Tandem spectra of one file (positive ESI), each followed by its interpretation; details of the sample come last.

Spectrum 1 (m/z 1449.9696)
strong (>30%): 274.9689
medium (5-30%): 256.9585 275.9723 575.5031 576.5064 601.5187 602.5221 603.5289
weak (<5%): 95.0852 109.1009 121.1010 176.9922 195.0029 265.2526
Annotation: Tentative composition C79H144NaO17P2+. RT = 65.8 min

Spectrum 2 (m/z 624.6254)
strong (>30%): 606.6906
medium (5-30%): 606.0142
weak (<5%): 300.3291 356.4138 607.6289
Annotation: Ion formula C40H82NO3+; adduct and structure open. This scan alone may not settle the call. RT = 64.6 min

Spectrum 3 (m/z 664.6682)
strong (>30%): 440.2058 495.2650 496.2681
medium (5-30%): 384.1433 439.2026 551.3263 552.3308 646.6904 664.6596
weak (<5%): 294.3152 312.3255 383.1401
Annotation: Likely inorganic or metal-containing ion. This scan alone may not settle the call. RT = 64.1 min

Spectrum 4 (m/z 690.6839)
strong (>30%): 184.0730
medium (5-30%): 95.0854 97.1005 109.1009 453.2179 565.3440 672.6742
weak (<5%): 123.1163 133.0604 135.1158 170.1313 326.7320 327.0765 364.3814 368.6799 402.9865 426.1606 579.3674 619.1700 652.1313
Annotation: By mass alone: 109.1009 C8H13+, 97.1005 C7H13+, 95.0854 C7H11+. RT = 64.1 min

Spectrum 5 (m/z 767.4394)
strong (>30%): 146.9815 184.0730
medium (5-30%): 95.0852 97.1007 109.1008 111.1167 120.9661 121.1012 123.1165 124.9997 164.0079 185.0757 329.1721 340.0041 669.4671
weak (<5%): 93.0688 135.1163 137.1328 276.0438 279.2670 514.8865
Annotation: Losses from the precursor: H3PO4 to 669.4671. By mass alone: 109.1008 C8H13+, 97.1007 C7H13+, 95.0852 C7H11+. RT = 65.3 min

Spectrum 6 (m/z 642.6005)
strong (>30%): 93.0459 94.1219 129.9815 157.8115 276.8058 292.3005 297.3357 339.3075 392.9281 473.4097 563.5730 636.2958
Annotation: Tentative composition C39H80NO5+. RT = 65.2 min

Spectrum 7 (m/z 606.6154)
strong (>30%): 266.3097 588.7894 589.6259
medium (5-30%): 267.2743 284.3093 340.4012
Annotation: Ion formula C40H80NO2+; adduct and structure open. This scan alone may not settle the call. Some main peaks are unassigned, so the spectrum may be mixed. RT = 64.1 min

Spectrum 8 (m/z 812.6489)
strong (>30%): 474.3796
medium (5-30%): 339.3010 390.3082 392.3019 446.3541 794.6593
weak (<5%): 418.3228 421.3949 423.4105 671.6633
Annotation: Ion formula C47H91NO7P+; adduct and structure open. This scan alone may not settle the call. RT = 65.0 min

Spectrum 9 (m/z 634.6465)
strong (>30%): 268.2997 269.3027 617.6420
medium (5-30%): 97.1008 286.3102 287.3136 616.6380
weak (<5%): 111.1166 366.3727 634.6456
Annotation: Losses from the precursor: H2O to 616.6380. Ion C42H84NO2+, likely [M+H]+ of C42H83NO2; structure open. RT = 65.5 min.
Ranked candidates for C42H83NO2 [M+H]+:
  N-[(2S,3R)-3-hydroxyoctadecan-2-yl]tetracos-15-enamide, CCCCCCCCC=CCCCCCCCCCCCCCC(=O)NC(C)C(O)CCCCCCCCCCCCCCC 0.11
  CCCCCCCCC=CCCCCCCCCCCCCCC(=O)NCCCCCCCCCCCCCCCCCCO (in silico) 0.06
  other 0.83

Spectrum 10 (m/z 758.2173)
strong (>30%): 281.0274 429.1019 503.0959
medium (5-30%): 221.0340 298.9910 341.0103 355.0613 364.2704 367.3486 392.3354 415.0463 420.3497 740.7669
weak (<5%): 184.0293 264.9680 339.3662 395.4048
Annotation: Likely siloxane background ion. This scan alone may not settle the call. RT = 63.8 min

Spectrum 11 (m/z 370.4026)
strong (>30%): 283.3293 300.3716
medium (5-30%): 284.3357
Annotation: Ion formula C24H52NO+; adduct and structure open. This scan alone may not settle the call. Some main peaks are unassigned, so the spectrum may be mixed. RT = 63.9 min

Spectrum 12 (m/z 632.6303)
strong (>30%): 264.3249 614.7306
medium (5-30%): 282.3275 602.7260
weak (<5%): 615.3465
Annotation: Tentative composition C42H82NO2+. This scan alone may not settle the call. Some main peaks are unassigned, so the spectrum may be mixed. RT = 65.6 min

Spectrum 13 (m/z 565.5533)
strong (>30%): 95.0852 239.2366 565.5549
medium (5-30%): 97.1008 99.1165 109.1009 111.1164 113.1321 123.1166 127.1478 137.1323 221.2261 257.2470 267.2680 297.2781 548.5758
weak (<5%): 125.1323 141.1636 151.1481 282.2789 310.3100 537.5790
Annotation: By mass alone: 109.1009 C8H13+, 97.1008 C7H13+, 95.0852 C7H11+. Tentative formulas, best first: C37H73O3+ 0.84. Top candidate: [M+H]+ of C37H72O3. RT = 65.2 min

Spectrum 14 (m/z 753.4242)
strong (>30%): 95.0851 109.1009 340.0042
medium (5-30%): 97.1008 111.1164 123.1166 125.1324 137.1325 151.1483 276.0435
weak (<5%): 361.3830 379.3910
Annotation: By mass alone: 109.1009 C8H13+, 97.1008 C7H13+, 95.0851 C7H11+. RT = 64.2 min

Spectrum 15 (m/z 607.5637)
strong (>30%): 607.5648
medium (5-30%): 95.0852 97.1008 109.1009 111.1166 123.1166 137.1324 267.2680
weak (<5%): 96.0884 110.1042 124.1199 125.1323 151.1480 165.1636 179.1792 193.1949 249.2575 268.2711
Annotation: Ion formula C39H75O4+; adduct and structure open. RT = 65.2 min

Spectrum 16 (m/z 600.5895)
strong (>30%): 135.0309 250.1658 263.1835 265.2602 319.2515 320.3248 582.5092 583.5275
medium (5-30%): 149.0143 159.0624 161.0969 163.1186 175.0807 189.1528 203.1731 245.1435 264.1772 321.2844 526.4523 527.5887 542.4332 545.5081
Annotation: Tentative composition C37H78NO4+. This ion alone may not settle the call. RT = 65.4 min

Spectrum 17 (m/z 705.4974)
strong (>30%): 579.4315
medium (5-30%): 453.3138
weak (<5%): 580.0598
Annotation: Tentative composition C45H70O4P+. This scan alone may not settle the call. RT = 64.9 min.
Ranked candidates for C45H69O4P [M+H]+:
  tris(4-nonylphenyl) phosphate, CCCCCCCCCc1ccc(OP(=O)(Oc2ccc(CCCCCCCCC)cc2)Oc2ccc(CCCCCCCCC)cc2)cc1 0.05
  tris(2-nonylphenyl) phosphate, CCCCCCCCCc1ccccc1OP(=O)(Oc1ccccc1CCCCCCCCC)Oc1ccccc1CCCCCCCCC 0.05
  other 0.90

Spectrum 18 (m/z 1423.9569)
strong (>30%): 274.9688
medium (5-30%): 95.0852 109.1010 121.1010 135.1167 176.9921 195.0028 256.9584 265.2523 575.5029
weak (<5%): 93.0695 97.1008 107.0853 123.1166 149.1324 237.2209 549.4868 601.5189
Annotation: A weak lead: CL 68:4, C77H142O17P2, [M+Na]+. RT = 65.8 min

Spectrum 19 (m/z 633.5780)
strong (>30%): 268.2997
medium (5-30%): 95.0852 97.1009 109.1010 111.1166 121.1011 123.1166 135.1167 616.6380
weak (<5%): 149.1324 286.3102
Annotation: Tentative composition C41H77O4+. This scan alone may not settle the call. Some main peaks are unassigned, so the spectrum may be mixed. RT = 65.4 min

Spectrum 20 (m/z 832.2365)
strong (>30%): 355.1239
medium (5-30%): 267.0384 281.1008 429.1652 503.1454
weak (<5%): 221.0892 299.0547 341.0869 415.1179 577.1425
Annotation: Likely siloxane background ion. This scan alone may not settle the call. RT = 65.1 min

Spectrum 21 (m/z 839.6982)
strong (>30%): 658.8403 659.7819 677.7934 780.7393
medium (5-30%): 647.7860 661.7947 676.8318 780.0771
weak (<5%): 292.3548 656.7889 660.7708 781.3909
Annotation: Tentative composition C47H97N2NaO6P+. This scan alone may not settle the call. Some main peaks are unassigned, so the spectrum may be mixed. RT = 64.4 min

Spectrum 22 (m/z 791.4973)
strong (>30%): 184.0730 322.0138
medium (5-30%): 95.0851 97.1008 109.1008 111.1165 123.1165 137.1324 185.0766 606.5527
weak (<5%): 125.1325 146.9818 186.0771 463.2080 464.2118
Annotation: By mass alone: 109.1008 C8H13+, 97.1008 C7H13+, 95.0851 C7H11+. RT = 65.3 min

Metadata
Species: Homo sapiens
MS platform: LTQ Orbitrap Velos
Treatment: MERS-CoV expressing RFP infection
Material: Calu-3 2B4 cells
Method: lipidomics, positive mode
Time: 0 hours
Data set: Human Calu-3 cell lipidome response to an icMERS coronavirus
